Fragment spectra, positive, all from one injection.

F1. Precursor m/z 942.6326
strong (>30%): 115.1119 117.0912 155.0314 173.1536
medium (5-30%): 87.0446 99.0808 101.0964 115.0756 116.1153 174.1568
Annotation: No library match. No confident formula. By mass alone: 173.1536 C10H21O2+, 117.0912 C6H13O2+, 115.1119 C7H15O+, 101.0964 C6H13O+, 87.0446 C4H7O2+. RT 646 s.

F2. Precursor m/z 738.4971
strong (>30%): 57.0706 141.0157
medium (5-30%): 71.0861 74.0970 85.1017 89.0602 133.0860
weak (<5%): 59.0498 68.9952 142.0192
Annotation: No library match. No confident formula. By mass alone: 89.0602 C4H9O2+, 85.1017 C6H13+. RT 643 s.

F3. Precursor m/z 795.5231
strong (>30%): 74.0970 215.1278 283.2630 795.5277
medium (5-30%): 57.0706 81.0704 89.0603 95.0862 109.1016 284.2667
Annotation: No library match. No confident formula. By mass alone: 109.1016 C8H13+, 81.0704 C6H9+. RT 632 s.

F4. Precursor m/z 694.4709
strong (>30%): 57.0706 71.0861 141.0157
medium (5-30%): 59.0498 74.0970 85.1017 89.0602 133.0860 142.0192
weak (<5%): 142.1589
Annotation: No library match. No confident formula. By mass alone: 89.0602 C4H9O2+, 85.1017 C6H13+, 74.0970 C4H12N+. RT 644 s.

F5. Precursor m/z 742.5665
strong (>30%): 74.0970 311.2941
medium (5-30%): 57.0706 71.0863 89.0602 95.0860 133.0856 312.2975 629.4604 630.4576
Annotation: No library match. No confident formula. By mass alone: 95.0860 C7H11+, 89.0602 C4H9O2+, 74.0970 C4H12N+. RT 640 s.

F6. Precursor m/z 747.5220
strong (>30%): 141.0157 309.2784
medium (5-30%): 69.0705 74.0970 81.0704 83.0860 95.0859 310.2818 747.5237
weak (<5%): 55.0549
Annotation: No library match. No confident formula. By mass alone: 95.0859 C7H11+, 83.0860 C6H11+, 81.0704 C6H9+, 74.0970 C4H12N+, 69.0705 C5H9+. RT 640 s.

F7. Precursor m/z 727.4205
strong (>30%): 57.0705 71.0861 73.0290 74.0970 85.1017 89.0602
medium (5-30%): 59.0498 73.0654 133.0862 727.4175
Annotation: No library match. No confident formula. By mass alone: 89.0602 C4H9O2+, 85.1017 C6H13+, 74.0970 C4H12N+, 73.0290 C3H5O2+, 71.0861 C5H11+. RT 641 s.

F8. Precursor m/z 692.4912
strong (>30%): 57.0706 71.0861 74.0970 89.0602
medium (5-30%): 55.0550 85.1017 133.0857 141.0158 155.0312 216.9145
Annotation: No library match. No confident formula. By mass alone: 89.0602 C4H9O2+, 85.1017 C6H13+, 74.0970 C4H12N+, 71.0861 C5H11+. RT 638 s.

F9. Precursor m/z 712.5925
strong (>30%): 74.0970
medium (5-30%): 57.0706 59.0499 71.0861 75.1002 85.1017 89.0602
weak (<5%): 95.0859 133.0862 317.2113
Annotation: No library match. No confident formula. By mass alone: 89.0602 C4H9O2+, 85.1017 C6H13+, 74.0970 C4H12N+. RT 634 s.

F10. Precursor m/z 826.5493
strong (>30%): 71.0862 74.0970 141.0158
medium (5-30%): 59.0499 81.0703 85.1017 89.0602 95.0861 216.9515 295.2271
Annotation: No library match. No confident formula. By mass alone: 95.0861 C7H11+, 89.0602 C4H9O2+, 85.1017 C6H13+, 81.0703 C6H9+. RT 642 s.

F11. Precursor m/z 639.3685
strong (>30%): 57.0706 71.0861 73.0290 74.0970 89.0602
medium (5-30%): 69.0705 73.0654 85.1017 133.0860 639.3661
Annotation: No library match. No confident formula. By mass alone: 89.0602 C4H9O2+, 85.1017 C6H13+, 74.0970 C4H12N+, 73.0654 C4H9O+. RT 642 s.

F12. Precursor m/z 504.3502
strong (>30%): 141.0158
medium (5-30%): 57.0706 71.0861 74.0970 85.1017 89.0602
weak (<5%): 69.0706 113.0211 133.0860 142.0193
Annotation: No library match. Candidate ion formulas, none certain: C24H51NNaO8+ (score 0.10, explains 57%). By mass alone: 89.0602 C4H9O2+, 85.1017 C6H13+. RT 641 s.

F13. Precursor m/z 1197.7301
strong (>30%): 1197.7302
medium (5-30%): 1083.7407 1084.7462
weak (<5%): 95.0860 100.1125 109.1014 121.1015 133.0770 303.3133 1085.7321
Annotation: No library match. No confident formula. By mass alone: 109.1014 C8H13+, 100.1125 C6H14N+, 95.0860 C7H11+. RT 644 s.

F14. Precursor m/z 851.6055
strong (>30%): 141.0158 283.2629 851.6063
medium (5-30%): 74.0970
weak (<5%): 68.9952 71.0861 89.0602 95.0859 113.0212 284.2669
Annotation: C43H88NaO14+; most likely C43H88O14 as [M+Na]+. No structure assigned. Class: Organooxygen compounds. Another ion of the same compound would help confirm this. RT 636 s.

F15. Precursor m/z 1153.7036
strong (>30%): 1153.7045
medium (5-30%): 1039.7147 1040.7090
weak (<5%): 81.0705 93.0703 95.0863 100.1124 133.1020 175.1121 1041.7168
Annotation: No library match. No confident formula. By mass alone: 100.1124 C6H14N+, 93.0703 C7H9+. RT 645 s.

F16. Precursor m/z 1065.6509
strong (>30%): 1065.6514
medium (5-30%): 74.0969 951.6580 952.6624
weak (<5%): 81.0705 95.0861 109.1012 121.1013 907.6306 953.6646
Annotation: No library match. No confident formula. By mass alone: 109.1012 C8H13+, 95.0861 C7H11+, 81.0705 C6H9+, 74.0969 C4H12N+. RT 647 s.

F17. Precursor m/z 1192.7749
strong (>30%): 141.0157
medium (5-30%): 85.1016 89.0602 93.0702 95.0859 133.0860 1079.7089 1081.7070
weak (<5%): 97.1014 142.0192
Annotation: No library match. No confident formula. By mass alone: 95.0859 C7H11+, 93.0702 C7H9+, 89.0602 C4H9O2+, 85.1016 C6H13+. RT 644 s.

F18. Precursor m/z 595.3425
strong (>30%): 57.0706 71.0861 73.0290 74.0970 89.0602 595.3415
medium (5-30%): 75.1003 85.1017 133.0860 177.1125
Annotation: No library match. No confident formula. By mass alone: 89.0602 C4H9O2+, 85.1017 C6H13+, 74.0970 C4H12N+, 73.0290 C3H5O2+, 71.0861 C5H11+. RT 643 s.

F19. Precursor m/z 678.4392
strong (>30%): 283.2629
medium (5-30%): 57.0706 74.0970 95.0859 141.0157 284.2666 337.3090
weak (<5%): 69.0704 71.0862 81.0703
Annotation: Ion formula probably C34H64NO12+. The call may need more than this one scan. RT 641 s.

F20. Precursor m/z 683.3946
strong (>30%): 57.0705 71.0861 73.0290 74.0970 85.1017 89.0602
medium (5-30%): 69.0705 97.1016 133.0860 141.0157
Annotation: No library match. No confident formula. By mass alone: 97.1016 C7H13+, 89.0602 C4H9O2+, 85.1017 C6H13+, 74.0970 C4H12N+, 73.0290 C3H5O2+. RT 642 s.

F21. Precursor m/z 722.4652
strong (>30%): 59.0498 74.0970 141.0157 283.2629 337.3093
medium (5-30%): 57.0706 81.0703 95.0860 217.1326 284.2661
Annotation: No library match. No confident formula. By mass alone: 95.0860 C7H11+, 81.0703 C6H9+, 74.0970 C4H12N+. RT 641 s.

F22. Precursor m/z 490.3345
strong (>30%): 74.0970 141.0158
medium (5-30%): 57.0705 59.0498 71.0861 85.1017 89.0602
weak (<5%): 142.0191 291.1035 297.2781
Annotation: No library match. No confident formula. By mass alone: 89.0602 C4H9O2+, 85.1017 C6H13+, 74.0970 C4H12N+. RT 632 s.

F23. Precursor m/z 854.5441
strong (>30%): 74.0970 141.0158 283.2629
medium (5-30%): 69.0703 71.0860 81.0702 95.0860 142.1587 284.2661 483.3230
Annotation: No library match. No confident formula. By mass alone: 95.0860 C7H11+, 81.0702 C6H9+, 74.0970 C4H12N+, 71.0860 C5H11+, 69.0703 C5H9+. RT 638 s.

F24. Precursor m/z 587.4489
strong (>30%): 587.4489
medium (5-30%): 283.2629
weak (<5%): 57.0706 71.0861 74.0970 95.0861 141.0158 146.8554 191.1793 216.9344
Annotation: Tentatively CCCCCCCCCCCCOCC(C)OCC(C)OCC(C)OCC(C)OCC(C)OCCOCCO or a related isomer (C31H64O8, [M+Na]+). Class: Organooxygen compounds. Another ion of the same compound would help confirm this. RT 642 s.

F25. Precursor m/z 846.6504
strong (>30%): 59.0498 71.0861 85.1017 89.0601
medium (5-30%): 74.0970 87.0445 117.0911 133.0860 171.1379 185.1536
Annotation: Ion formula probably C43H92NO14+. Class: Organooxygen compounds. RT 636 s.

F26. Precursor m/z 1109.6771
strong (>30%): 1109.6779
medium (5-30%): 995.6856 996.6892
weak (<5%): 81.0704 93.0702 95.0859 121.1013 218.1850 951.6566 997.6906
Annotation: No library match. No confident formula. By mass alone: 95.0859 C7H11+, 93.0702 C7H9+, 81.0704 C6H9+. RT 646 s.

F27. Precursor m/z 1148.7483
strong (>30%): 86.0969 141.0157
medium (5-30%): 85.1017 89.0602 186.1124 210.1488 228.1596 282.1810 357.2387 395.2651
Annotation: Ion formula probably C52H99N15NaO12+. RT 645 s.

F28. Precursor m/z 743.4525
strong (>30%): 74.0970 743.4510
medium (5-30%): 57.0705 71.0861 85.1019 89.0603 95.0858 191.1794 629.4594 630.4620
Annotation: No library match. No confident formula. By mass alone: 95.0858 C7H11+, 89.0603 C4H9O2+, 74.0970 C4H12N+, 71.0861 C5H11+. RT 644 s.

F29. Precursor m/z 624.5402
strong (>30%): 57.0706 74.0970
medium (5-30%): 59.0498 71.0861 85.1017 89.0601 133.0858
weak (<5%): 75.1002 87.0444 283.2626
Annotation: Ion formula probably C34H74NO8+. RT 634 s.

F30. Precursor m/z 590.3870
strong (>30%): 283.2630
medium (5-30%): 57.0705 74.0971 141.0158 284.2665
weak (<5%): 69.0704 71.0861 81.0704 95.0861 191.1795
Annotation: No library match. Candidate ion formulas, none certain: C28H57NNaO10+ (score 0.09, explains 73%). RT 642 s.

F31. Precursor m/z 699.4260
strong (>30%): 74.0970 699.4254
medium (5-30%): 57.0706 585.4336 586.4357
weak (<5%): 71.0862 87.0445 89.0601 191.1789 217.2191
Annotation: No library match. No confident formula. By mass alone: 89.0601 C4H9O2+, 87.0445 C4H7O2+, 74.0970 C4H12N+. RT 645 s.

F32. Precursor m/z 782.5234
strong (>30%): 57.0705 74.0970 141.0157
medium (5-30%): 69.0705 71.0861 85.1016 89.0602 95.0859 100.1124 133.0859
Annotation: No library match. No confident formula. By mass alone: 100.1124 C6H14N+, 95.0859 C7H11+, 89.0602 C4H9O2+, 85.1016 C6H13+, 74.0970 C4H12N+. RT 643 s.

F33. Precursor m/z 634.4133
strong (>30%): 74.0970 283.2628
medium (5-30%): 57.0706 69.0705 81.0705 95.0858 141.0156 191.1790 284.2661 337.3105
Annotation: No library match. Candidate ion formulas, none certain: C30H61NNaO11+ (score 0.09, explains 65%). By mass alone: 95.0858 C7H11+, 74.0970 C4H12N+. RT 642 s.

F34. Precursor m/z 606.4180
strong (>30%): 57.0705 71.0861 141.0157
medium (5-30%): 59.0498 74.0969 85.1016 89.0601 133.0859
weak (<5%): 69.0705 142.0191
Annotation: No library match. No confident formula. By mass alone: 89.0601 C4H9O2+, 85.1016 C6H13+, 74.0969 C4H12N+, 71.0861 C5H11+. RT 645 s.

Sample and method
Source given for the study: environmental samples
Instrument: Q Exactive HF
Study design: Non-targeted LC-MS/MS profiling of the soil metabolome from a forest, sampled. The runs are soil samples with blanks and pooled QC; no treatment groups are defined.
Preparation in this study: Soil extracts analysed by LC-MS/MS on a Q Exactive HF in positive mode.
Setting: forest
Material: forest soil
Method: positive mode LC-MS/MS, Q Exactive HF
Project: Tuebingen Forest Soil Meta-Metabolome
Tags: Soil, Meta-Metabolome
